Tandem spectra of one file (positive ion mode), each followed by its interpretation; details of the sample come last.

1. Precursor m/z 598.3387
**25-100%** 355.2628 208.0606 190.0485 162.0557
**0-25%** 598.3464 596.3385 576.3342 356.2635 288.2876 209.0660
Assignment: No formula scored well. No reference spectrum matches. Observed at 6.6 min.

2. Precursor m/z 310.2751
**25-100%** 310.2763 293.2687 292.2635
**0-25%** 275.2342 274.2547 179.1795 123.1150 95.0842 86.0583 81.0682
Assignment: Ion formula C19H36NO2+; adduct and structure open. A better scan would help confirm this. Observed at 6.6 min.
Fragment ions: 179.1795 C13H23+; 292.2635 C19H34NO+; 310.2763 C19H36NO2+ precursor

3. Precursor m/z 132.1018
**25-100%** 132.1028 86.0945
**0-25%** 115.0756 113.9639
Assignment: Best ion formula, uncertain: C6H14NO2+. Observed at 6.6 min.

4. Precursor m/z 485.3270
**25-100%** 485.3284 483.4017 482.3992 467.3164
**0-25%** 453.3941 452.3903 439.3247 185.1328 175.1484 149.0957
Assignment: C30H45O5+; most likely C30H44O5 as [M+H]+. No structure assigned. Much of the strong signal is not assigned to this ion. Observed at 6.6 min.

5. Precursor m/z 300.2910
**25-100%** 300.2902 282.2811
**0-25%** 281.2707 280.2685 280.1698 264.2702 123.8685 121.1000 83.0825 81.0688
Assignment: Ion formula C18H38NO2+; adduct and structure open. Observed at 6.7 min.

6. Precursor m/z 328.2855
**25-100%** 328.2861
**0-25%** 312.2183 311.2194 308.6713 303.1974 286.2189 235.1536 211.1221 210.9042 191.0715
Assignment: Best ion formula, uncertain: C19H38NO3+. Observed at 6.7 min.

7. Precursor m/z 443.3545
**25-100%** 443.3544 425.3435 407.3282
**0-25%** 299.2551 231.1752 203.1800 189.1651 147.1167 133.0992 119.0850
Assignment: Ion formula C29H47O3+; adduct and structure open. Observed at 6.7 min.

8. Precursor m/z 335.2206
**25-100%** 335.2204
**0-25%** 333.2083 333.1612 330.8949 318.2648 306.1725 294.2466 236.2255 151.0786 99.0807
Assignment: By mass alone: 99.0807 C6H11O+. No formula scored well. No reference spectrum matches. Observed at 6.7 min.

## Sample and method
Organism or sample type: Mus musculus
Instrument: maXis
Preparation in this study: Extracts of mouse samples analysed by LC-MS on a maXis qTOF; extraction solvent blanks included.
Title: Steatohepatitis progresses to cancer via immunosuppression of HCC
